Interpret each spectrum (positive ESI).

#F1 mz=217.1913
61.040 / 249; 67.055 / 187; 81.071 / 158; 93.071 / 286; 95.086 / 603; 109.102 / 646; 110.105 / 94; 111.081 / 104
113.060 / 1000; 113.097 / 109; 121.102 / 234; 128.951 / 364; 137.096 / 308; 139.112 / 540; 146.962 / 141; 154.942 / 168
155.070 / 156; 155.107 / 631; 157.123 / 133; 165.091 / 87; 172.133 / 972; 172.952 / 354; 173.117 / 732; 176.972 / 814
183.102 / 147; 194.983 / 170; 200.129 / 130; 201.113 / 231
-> Tentative composition C11H25N2O2+. Another ion of the same compound would help confirm this. (p = 0.90). It comes off at 2.8 min.
Peaks:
67.055 C5H7+
81.071 C6H9+
93.071 C7H9+
95.086 C7H11+
109.102 C8H13+
111.081 C7H11O+
113.060 C6H9O2+
113.097 C7H13O+
121.102 C9H13+
139.112 C9H15O+
157.123 C9H17O2+
172.133 C9H18NO2+

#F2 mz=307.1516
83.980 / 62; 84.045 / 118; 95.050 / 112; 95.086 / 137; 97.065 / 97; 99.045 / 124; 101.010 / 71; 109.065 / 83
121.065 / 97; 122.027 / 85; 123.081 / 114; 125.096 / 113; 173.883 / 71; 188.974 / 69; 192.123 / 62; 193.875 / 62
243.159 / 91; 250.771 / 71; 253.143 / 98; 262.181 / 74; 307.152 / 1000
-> Tentative composition C15H24NaO5+. This scan alone may not settle the call. (p = 0.83). It comes off at 2.8 min.
Peaks:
95.050 C6H7O+
95.086 C7H11+
97.065 C6H9O+
99.045 C5H7O2+
109.065 C7H9O+
121.065 C8H9O+
123.081 C8H11O+
125.096 C8H13O+
243.159 C13H23O4+
307.152 C15H24NaO5+ precursor

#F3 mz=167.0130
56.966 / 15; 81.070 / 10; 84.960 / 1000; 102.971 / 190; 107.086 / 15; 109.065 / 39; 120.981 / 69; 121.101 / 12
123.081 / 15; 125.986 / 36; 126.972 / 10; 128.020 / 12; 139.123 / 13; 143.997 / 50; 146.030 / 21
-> Reads as inorganic or metal-containing ion. (p = 0.80). It comes off at 2.7 min.

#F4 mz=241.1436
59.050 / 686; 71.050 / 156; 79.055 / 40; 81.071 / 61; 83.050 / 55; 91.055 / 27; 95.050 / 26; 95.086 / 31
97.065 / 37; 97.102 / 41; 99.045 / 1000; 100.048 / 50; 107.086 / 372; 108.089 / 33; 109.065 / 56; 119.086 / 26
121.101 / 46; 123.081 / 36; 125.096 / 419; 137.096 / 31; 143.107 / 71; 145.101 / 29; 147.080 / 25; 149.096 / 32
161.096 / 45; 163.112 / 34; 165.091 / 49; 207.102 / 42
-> Likely formula C13H20O4 ([M+H]+, ion C13H21O4+). (p = 0.86). It comes off at 2.7 min.
Peaks:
59.050 C3H7O+
71.050 C4H7O+
81.071 C6H9+
83.050 C5H7O+
97.102 C7H13+
99.045 C5H7O2+
107.086 C8H11+
109.065 C7H9O+
121.101 C9H13+
125.096 C8H13O+
143.107 C8H15O2+
161.096 C11H13O+
165.091 C10H13O2+
207.102 C12H15O3+
Ranked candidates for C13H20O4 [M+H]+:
6,6-dimethylundecane-2,5,7,10-tetrone, CC(=O)CCC(=O)C(C)(C)C(=O)CCC(C)=O (in silico) (0.13)
tridecane-2,5,9,12-tetrone, CC(=O)CCC(=O)CCCC(=O)CCC(C)=O (0.08)
CC12CCC3(OO1)C(C)(C)CCC(=O)C3(C)O2 (0.03)
not listed (0.76)

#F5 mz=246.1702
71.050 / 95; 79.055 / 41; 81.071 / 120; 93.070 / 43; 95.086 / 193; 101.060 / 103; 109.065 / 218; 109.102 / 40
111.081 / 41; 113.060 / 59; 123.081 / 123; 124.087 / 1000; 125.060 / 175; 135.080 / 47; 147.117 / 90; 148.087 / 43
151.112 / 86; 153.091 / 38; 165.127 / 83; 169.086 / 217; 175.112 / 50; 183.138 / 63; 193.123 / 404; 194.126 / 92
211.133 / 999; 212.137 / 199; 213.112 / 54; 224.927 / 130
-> Likely formula C12H20O4 ([M+NH4]+, ion C12H24NO4+). (p = 0.97). It comes off at 2.8 min.
Peaks:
71.050 C4H7O+
79.055 C6H7+
81.071 C6H9+
93.070 C7H9+
95.086 C7H11+
101.060 C5H9O2+
109.065 C7H9O+
109.102 C8H13+
111.081 C7H11O+
113.060 C6H9O2+
123.081 C8H11O+
125.060 C7H9O2+
135.080 C9H11O+
147.117 C11H15+
151.112 C10H15O+
165.127 C11H17O+
169.086 C9H13O3+
175.112 C12H15O+
183.138 C11H19O2+
193.123 C12H17O2+
211.133 C12H19O3+

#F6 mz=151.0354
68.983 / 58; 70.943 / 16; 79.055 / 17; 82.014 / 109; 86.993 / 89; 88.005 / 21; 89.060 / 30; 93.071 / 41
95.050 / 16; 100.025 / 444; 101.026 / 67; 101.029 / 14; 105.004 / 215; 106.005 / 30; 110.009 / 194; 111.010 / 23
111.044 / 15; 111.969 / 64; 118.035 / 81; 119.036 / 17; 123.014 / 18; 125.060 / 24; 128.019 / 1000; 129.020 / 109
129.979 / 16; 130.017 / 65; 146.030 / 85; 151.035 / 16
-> Reads as magnesium adduct ion (MgC5H7N2O2+). (p = 0.79). It comes off at 2.7 min.

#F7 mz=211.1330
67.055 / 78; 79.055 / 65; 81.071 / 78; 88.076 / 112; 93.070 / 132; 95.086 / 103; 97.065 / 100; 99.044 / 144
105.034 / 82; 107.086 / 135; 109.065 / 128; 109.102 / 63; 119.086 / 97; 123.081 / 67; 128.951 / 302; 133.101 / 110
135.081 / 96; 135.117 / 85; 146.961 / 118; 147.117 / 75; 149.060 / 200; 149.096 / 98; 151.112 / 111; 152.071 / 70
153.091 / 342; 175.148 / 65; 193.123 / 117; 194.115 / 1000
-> Likely formula C12H18O3 ([M+H]+, ion C12H19O3+). (p = 0.90). It comes off at 2.7 min.
Peaks:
67.055 C5H7+
79.055 C6H7+
81.071 C6H9+
93.070 C7H9+
95.086 C7H11+
97.065 C6H9O+
99.044 C5H7O2+
105.034 C7H5O+
107.086 C8H11+
109.065 C7H9O+
109.102 C8H13+
119.086 C9H11+
123.081 C8H11O+
133.101 C10H13+
135.081 C9H11O+
135.117 C10H15+
147.117 C11H15+
149.060 C9H9O2+
149.096 C10H13O+
151.112 C10H15O+
153.091 C9H13O2+
193.123 C12H17O2+

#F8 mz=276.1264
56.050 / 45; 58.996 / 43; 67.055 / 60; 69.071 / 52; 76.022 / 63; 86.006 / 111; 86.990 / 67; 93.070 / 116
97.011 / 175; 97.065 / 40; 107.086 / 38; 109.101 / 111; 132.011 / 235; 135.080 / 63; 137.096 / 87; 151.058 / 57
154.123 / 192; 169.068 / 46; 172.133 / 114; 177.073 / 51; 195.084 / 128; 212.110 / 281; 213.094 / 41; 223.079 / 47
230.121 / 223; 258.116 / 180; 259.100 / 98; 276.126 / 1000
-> [M+H]+ of C12H21NO4S; best candidate, uncertain: 2-(7-carboxyheptyl)-1,3-thiazolidine-4-carboxylic acid, O=C(O)CCCCCCCC1NC(C(=O)O)CS1. Class: Carboxylic acids and derivatives. (p = 0.68). It comes off at 2.7 min.
Peaks:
56.050 C3H6N+
58.996 C2H3S+
67.055 C5H7+
69.071 C5H9+
76.022 C2H6NS+
86.006 C3H4NS+
86.990 C3H3OS+
93.070 C7H9+
97.011 C5H5S+
97.065 C6H9O+
107.086 C8H11+
109.101 C8H13+
132.011 C4H6NO2S+
135.080 C9H11O+
137.096 C9H13O+
151.058 C9H11S+
154.123 C9H16NO+
169.068 C9H13OS+
172.133 C9H18NO2+
177.073 C11H13S+
195.084 C11H15OS+
212.110 C11H18NOS+
213.094 C11H17O2S+
223.079 C12H15O2S+
230.121 C11H20NO2S+
258.116 C12H20NO3S+
259.100 C12H19O4S+
276.126 C12H22NO4S+ precursor
Ranked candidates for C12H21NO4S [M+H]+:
2-(7-carboxyheptyl)-1,3-thiazolidine-4-carboxylic acid, O=C(O)CCCCCCCC1NC(C(=O)O)CS1 (0.68)
not listed (0.32)

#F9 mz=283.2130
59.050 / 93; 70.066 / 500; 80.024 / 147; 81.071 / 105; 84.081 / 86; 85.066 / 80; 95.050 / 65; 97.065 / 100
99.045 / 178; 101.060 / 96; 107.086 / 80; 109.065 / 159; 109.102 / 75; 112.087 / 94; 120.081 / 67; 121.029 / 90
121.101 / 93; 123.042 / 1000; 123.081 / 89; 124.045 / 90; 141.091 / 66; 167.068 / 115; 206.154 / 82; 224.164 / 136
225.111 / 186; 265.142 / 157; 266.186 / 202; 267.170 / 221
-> Precursor loses NH3 to 266.186. Fragments with one fitting formula: 121.101 C9H13+, 120.081 C8H10N+, 112.087 C5H10N3+, 84.081 C5H10N+, 81.071 C6H9+. It comes off at 2.8 min.

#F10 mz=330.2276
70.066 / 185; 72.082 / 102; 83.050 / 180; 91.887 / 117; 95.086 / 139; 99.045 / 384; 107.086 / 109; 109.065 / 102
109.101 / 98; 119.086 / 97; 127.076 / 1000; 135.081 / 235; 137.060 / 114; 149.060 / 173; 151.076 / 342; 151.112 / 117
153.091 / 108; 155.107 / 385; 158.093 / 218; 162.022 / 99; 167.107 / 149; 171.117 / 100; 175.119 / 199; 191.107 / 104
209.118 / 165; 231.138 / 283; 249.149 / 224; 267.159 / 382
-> Likely formula C17H28O5 ([M+NH4]+, ion C17H32NO5+). (p = 0.72). It comes off at 2.8 min.
Peaks:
83.050 C5H7O+
95.086 C7H11+
99.045 C5H7O2+
107.086 C8H11+
109.065 C7H9O+
109.101 C8H13+
119.086 C9H11+
127.076 C7H11O2+
135.081 C9H11O+
137.060 C8H9O2+
149.060 C9H9O2+
151.076 C9H11O2+
151.112 C10H15O+
153.091 C9H13O2+
155.107 C9H15O2+
167.107 C10H15O2+
171.117 C13H15+
231.138 C15H19O2+
249.149 C15H21O3+
267.159 C15H23O4+
Ranked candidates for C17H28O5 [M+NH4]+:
Arteether, CCOC1OC2OC3(C)CCC4C(C)CCC(C1C)C24OO3 (0.22)
not listed (0.78)

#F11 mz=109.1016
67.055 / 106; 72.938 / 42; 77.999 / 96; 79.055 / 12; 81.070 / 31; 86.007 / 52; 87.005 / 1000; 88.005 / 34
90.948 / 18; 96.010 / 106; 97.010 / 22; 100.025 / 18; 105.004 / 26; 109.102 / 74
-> The ion is C8H13+. This scan alone may not settle the call. Much of the strong signal is not assigned to this ion. It comes off at 2.6 min.

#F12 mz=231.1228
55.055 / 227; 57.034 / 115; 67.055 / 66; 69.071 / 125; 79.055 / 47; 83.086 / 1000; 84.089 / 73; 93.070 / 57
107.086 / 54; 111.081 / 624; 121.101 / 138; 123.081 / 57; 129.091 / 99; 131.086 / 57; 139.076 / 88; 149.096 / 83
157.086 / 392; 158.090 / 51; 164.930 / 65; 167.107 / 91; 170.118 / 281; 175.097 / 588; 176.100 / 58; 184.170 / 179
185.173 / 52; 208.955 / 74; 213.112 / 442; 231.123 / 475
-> Likely formula C11H18O5 ([M+H]+, ion C11H19O5+). (p = 0.87). It comes off at 2.6 min.
Peaks:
55.055 C4H7+
57.034 C3H5O+
67.055 C5H7+
69.071 C5H9+
79.055 C6H7+
83.086 C6H11+
93.070 C7H9+
107.086 C8H11+
111.081 C7H11O+
121.101 C9H13+
123.081 C8H11O+
129.091 C7H13O2+
131.086 C10H11+
139.076 C8H11O2+
149.096 C10H13O+
157.086 C8H13O3+
167.107 C10H15O2+
175.097 C8H15O4+
213.112 C11H17O4+
231.123 C11H19O5+ precursor
Ranked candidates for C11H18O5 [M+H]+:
8-(oxiran-2-ylmethoxy)-8-oxooctanoic acid, O=C(O)CCCCCCC(=O)OCC1CO1 (0.28)
not listed (0.72)

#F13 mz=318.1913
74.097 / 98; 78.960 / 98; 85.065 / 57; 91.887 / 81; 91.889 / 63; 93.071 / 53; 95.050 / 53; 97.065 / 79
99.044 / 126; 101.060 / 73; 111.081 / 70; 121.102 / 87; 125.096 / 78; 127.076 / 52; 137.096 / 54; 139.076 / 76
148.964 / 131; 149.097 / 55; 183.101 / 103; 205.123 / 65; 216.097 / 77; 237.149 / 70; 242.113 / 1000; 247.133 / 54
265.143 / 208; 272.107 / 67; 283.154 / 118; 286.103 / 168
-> The ion is C15H28NO6+. This scan alone may not settle the call. It comes off at 2.7 min.

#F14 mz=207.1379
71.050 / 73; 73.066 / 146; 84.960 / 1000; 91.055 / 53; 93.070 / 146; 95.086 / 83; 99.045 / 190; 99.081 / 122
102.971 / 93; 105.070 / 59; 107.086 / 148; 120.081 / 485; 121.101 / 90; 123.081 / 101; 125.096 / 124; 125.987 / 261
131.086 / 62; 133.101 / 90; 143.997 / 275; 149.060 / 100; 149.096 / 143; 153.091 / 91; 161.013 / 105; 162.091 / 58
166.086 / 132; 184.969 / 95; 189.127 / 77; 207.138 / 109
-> Fragments with one fitting formula: 149.096 C10H13O+, 133.101 C10H13+, 131.086 C10H11+, 125.096 C8H13O+, 123.081 C8H11O+, 121.101 C9H13+, 107.086 C8H11+, 105.070 C8H9+, 99.081 C6H11O+, 99.045 C5H7O2+, 95.086 C7H11+, 93.070 C7H9+, 91.055 C7H7+. It comes off at 2.6 min.

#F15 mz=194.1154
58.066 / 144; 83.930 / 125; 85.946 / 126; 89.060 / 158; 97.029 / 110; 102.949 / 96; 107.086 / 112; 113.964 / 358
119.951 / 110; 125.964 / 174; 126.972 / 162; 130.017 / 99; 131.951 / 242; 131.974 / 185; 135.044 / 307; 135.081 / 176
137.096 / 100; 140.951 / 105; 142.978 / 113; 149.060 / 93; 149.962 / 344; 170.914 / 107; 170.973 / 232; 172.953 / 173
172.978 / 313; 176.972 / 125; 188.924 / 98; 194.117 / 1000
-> Reads as inorganic or metal-containing ion. This scan alone may not settle the call. (p = 0.78). It comes off at 2.8 min.

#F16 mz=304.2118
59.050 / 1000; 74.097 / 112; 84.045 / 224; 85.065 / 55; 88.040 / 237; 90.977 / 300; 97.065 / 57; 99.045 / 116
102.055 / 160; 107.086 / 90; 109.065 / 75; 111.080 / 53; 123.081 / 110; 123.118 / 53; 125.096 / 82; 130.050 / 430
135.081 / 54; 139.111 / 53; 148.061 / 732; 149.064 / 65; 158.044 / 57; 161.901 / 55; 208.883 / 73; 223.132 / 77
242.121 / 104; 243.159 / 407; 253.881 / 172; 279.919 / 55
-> Tentative composition C15H30NO5+. (p = 0.74). It comes off at 2.7 min.
Peaks:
59.050 C3H7O+
74.097 C4H12N+
84.045 C4H6NO+
85.065 C5H9O+
88.040 C3H6NO2+
97.065 C6H9O+
99.045 C5H7O2+
102.055 C4H8NO2+
107.086 C8H11+
109.065 C7H9O+
111.080 C7H11O+
123.081 C8H11O+
123.118 C9H15+
125.096 C8H13O+
130.050 C5H8NO3+
135.081 C9H11O+
139.111 C9H15O+
148.061 C5H10NO4+
158.044 C6H8NO4+
243.159 C13H23O4+

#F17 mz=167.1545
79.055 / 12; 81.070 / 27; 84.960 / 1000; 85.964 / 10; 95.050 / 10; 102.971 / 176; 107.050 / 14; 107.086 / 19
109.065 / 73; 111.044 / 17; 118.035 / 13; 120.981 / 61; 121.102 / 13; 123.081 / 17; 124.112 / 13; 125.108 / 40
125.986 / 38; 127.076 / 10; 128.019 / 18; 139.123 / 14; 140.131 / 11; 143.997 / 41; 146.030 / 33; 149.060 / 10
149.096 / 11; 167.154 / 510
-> Tentative composition C10H19N2+. The call may need more than this one scan. Much of the strong signal is not assigned to this ion. It comes off at 2.8 min.

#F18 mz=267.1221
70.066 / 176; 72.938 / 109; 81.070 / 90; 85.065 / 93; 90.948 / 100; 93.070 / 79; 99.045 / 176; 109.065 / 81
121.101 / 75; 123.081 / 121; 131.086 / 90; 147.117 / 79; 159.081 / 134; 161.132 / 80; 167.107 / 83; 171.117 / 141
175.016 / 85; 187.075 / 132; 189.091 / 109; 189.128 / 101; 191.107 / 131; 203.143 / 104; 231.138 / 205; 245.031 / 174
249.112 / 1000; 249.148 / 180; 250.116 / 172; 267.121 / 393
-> Precursor loses H2O to 249.112. Fragments with one fitting formula: 147.117 C11H15+, 131.086 C10H11+, 123.081 C8H11O+, 121.101 C9H13+, 109.065 C7H9O+, 99.045 C5H7O2+, 93.070 C7H9+, 85.065 C5H9O+, 81.070 C6H9+. It comes off at 2.7 min.

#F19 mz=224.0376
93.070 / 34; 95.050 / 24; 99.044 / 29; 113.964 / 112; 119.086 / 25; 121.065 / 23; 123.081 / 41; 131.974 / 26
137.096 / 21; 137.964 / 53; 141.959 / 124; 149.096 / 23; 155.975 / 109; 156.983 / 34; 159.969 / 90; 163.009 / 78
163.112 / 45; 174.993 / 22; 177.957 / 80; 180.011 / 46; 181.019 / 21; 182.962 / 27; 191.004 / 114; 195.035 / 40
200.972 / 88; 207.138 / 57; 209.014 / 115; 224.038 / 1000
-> Tentative composition C10H10NO3S+. (p = 0.50). It comes off at 2.7 min.
Peaks:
93.070 C7H9+
95.050 C6H7O+
99.044 C5H7O2+
113.964 C3NO2S+
121.065 C8H9O+
156.983 C5H3NO3S+•
163.009 C8H5NOS+•
180.011 C8H6NO2S+
181.019 C8H7NO2S+•
191.004 C9H5NO2S+•
195.035 C9H9NO2S+•
209.014 C9H7NO3S+•
224.038 C10H10NO3S+ precursor

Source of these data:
Species: Homo sapiens
Mass spectrometer: Q Exactive
Study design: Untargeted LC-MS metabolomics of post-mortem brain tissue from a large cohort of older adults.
Material: brain tissue
Project: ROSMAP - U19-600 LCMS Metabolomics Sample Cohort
